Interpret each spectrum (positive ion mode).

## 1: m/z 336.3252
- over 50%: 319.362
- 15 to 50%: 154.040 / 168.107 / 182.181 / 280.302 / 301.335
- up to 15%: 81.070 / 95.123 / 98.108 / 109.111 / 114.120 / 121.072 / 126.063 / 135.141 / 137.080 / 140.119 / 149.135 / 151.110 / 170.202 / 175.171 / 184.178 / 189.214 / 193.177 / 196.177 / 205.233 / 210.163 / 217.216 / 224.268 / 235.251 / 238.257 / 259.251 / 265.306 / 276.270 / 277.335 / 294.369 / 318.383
Tentative composition C22H42NO+. A better scan would help confirm this. It comes off at 1963 s.

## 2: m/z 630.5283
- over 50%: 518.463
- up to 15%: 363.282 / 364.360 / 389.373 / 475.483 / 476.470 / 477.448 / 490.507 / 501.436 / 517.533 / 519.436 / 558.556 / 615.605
Reads as inorganic or metal-containing ion. A better scan would help confirm this. Confidence 0.78. It comes off at 1981 s.

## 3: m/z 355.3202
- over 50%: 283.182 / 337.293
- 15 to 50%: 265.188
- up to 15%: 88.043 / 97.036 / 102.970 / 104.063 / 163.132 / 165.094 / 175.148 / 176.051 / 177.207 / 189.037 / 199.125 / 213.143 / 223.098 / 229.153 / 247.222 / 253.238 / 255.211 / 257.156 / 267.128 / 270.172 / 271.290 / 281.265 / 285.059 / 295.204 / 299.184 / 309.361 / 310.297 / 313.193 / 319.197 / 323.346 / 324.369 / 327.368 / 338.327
The ion is C22H43O3+. A better scan would help confirm this. Much of the strong signal is not assigned to this ion. It comes off at 1975 s.

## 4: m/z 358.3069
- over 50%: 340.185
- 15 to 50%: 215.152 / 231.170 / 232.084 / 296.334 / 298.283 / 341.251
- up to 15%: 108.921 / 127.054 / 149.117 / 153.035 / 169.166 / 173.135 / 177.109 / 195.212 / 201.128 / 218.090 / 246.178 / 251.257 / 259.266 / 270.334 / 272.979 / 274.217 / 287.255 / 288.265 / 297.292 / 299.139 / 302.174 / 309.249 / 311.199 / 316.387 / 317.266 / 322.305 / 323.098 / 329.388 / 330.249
Tentative composition C22H41NNaO+. This ion alone may not settle the call. Much of the strong signal is not assigned to this ion. It comes off at 1976 s.

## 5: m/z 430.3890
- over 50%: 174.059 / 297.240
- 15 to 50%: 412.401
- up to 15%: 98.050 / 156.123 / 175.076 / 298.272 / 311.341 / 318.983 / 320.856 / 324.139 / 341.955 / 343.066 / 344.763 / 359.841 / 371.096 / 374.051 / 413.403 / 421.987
The ion is C25H52NO4+. A better scan would help confirm this. Much of the strong signal is not assigned to this ion. It comes off at 1985 s.

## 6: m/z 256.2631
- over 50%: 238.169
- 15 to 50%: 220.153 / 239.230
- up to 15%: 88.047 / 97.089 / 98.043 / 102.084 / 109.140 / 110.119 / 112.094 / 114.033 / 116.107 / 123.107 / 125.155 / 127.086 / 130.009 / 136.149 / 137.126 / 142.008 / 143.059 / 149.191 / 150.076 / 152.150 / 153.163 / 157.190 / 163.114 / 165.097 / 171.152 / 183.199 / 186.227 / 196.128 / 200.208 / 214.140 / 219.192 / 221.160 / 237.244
Tentative composition C16H34NO+. A better scan would help confirm this. Much of the strong signal is not assigned to this ion. It comes off at 1996 s.

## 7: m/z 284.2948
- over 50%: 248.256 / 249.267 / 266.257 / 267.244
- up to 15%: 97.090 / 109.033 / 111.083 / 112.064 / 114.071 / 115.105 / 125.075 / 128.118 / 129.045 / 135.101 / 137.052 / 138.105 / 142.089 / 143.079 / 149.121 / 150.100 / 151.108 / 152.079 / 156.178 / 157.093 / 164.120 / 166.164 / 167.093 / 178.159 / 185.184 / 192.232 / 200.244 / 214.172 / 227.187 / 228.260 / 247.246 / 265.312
Tentative composition C18H38NO+. A better scan would help confirm this. Much of the strong signal is not assigned to this ion. It comes off at 1964 s.

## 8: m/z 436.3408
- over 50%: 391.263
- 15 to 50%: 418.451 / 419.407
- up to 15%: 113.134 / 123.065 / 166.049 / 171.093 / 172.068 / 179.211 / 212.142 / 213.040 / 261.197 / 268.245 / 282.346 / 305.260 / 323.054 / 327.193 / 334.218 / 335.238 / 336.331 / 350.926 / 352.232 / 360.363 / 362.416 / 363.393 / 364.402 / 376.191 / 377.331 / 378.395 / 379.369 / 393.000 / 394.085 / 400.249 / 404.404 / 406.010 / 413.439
Tentative composition C26H46NO4+. Much of the strong signal is not assigned to this ion. It comes off at 1968 s.

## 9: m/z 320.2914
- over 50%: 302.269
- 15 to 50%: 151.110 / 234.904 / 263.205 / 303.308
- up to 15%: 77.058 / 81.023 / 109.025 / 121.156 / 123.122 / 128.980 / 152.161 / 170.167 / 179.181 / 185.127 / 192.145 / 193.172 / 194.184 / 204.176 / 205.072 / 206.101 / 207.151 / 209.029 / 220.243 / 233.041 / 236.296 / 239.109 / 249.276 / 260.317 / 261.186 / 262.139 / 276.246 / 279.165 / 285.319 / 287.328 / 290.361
The ion is C19H39NNaO+. This ion alone may not settle the call. Much of the strong signal is not assigned to this ion. It comes off at 1974 s.

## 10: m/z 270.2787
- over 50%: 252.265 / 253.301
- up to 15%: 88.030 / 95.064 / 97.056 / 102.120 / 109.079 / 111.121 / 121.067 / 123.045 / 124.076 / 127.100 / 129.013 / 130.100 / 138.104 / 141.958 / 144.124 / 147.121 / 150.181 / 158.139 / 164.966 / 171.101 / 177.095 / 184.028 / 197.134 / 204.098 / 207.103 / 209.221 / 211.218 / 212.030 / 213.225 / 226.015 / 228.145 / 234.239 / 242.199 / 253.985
Tentative composition C17H36NO+. Much of the strong signal is not assigned to this ion. It comes off at 1980 s.

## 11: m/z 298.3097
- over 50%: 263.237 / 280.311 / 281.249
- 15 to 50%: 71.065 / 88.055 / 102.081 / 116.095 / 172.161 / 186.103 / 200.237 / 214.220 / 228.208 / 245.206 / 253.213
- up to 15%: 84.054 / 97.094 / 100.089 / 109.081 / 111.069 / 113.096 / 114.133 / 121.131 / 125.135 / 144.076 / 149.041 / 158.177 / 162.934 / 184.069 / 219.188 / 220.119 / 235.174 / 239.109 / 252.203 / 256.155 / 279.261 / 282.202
Tentative composition C19H40NO+. It comes off at 1971 s.

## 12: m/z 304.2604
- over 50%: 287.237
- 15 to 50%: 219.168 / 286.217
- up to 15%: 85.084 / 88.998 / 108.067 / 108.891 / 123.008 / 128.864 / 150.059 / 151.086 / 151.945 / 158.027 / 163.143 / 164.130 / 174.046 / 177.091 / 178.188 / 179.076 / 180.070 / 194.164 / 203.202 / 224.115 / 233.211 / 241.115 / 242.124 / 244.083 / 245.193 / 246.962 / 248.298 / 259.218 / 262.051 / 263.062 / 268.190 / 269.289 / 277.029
Tentative composition C18H35NNaO+. This ion alone may not settle the call. It comes off at 1972 s.

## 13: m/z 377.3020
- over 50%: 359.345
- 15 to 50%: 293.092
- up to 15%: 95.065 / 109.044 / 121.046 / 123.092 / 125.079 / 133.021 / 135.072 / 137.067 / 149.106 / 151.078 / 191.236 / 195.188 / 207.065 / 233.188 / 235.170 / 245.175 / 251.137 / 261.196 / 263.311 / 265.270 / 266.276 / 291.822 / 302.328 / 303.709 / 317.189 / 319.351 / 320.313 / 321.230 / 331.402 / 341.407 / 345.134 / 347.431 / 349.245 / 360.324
The ion is C22H42NaO3+. This ion alone may not settle the call. Much of the strong signal is not assigned to this ion. It comes off at 1977 s.

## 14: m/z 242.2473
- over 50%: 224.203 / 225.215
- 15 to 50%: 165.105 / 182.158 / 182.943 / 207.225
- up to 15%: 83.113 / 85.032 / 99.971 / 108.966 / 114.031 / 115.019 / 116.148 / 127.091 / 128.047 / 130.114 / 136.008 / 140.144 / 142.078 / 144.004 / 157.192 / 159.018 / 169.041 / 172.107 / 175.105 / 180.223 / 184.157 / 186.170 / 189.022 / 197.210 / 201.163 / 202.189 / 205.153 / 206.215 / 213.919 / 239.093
Tentative composition C15H32NO+. A better scan would help confirm this. Much of the strong signal is not assigned to this ion. It comes off at 1965 s.

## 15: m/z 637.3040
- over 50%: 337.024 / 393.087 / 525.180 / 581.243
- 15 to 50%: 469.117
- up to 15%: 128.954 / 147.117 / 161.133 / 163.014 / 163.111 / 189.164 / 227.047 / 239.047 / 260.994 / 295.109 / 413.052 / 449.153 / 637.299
Tentative composition C33H51O8P2+. Confidence 0.58. It comes off at 1992 s.
Structure candidates for C33H50O8P2 [M+H]+, most likely first: CC(C)(C)c1ccc(OP2(=O)OCC3(CO2)COP(=O)(Oc2ccc(C(C)(C)C)cc2C(C)(C)C)OC3)c(C(C)(C)C)c1, p=28% | other, p=72%
Annotated peaks: 147.117 C11H15+ | 239.047 C11H12O4P+ | 295.109 C15H20O4P+ | 337.024 C11H15O8P2+ | 393.087 C15H23O8P2+ | 469.117 C21H27O8P2+ | 525.180 C25H35O8P2+ | 581.243 C29H43O8P2+ (loss of C4H8) | 637.299 C33H51O8P2+ precursor

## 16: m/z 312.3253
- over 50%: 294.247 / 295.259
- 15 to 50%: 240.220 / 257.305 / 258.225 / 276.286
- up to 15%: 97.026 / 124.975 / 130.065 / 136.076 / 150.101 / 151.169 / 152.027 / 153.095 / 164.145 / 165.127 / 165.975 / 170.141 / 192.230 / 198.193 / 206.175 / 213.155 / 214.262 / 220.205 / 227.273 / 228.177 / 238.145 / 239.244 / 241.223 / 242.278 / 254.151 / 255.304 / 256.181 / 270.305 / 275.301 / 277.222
Tentative composition C20H42NO+. Much of the strong signal is not assigned to this ion. It comes off at 1958 s.

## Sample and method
Organism: Homo sapiens
MS platform: LTQ Orbitrap Velos
Sample: time: 18 hours; material: Calu-3 2B4 cells; treatment: MERS-CoV delta4b mutant infection; method: lipidomics, positive mode
Dataset: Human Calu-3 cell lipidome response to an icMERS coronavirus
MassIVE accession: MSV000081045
